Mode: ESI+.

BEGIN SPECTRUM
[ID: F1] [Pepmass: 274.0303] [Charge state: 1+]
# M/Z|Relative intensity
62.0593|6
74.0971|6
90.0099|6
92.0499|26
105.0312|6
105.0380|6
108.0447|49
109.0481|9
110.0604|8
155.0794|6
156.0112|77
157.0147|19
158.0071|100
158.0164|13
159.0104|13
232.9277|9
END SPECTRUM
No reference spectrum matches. Formula: undetermined. RT 151 s.

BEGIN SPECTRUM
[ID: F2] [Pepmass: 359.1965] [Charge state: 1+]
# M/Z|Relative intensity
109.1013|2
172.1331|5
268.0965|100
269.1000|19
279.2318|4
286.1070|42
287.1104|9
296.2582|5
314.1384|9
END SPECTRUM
Ion formula probably C20H27N2O4+. Some main peaks are unassigned, so the spectrum may be mixed. RT 279 s.

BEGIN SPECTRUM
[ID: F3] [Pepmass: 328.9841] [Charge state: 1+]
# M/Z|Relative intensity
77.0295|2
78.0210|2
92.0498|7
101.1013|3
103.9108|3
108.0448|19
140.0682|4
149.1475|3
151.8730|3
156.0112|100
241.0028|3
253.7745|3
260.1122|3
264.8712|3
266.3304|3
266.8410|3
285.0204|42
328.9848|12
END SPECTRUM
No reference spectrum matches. Formula: undetermined. RT 168 s.

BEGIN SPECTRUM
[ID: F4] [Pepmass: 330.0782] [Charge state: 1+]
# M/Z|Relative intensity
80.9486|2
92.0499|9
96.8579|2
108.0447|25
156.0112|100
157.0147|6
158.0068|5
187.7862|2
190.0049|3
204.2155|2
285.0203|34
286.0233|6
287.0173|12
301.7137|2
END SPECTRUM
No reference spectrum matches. Formula: undetermined. Precursor loses C2H7N to 285.0203. RT 167 s.

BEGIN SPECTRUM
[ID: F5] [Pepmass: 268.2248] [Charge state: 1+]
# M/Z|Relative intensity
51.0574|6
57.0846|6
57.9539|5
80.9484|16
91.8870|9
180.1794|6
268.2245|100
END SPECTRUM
Ion formula probably C14H31NNaO2+. Another ion of the same compound would help confirm this. RT 222 s.

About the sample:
Instrument: Q Exactive
Study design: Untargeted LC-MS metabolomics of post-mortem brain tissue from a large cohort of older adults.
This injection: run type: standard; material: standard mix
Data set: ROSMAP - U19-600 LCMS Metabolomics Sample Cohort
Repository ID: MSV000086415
